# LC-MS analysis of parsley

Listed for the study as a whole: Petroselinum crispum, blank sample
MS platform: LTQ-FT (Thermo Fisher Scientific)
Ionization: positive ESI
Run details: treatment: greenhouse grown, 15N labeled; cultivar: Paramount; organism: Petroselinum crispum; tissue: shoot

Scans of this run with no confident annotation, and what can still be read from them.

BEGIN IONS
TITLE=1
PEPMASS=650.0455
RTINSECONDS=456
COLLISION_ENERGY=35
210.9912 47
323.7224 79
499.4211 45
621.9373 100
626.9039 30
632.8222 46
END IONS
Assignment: Likely inorganic or metal-containing ion. Estimated probability 0.65.

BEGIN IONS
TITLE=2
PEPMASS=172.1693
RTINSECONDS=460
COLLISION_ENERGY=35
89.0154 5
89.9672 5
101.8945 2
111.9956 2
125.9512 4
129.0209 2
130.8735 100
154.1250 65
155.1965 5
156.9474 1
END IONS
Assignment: Tentative composition C10H22NO+. Some main peaks are unassigned, so the spectrum may be mixed.

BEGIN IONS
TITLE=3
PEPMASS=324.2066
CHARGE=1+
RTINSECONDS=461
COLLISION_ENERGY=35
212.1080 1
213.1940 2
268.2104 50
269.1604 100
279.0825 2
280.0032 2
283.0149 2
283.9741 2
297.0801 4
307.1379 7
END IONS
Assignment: Tentative composition C20H26N3O+. A better scan would help confirm this. Some main peaks are unassigned, so the spectrum may be mixed.

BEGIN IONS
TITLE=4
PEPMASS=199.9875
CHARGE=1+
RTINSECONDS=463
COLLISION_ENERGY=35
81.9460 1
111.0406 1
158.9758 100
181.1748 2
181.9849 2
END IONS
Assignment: Likely inorganic or metal-containing ion. Estimated probability 0.65.

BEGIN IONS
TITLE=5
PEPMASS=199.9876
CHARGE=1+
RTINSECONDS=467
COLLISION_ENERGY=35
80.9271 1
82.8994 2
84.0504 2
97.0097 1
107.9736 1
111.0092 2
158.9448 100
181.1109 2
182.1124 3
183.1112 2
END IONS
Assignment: Likely inorganic or metal-containing ion. A better scan would help confirm this. Estimated probability 0.78. The spectrum may be mixed.

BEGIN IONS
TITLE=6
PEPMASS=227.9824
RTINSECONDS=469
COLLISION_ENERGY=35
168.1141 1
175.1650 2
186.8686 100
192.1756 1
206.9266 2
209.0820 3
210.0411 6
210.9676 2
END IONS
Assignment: Likely inorganic or metal-containing ion. A better scan would help confirm this. Estimated probability 0.78.

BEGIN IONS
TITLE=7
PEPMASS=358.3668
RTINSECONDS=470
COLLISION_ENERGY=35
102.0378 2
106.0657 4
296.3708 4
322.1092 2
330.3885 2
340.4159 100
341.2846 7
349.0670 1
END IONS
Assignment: Tentative composition C22H48NO2+. A better scan would help confirm this. Some main peaks are unassigned, so the spectrum may be mixed.

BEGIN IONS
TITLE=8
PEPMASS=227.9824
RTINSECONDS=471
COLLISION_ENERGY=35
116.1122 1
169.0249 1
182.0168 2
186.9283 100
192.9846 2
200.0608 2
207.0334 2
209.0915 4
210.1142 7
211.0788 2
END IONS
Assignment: Likely inorganic or metal-containing ion. A better scan would help confirm this. Estimated probability 0.78.
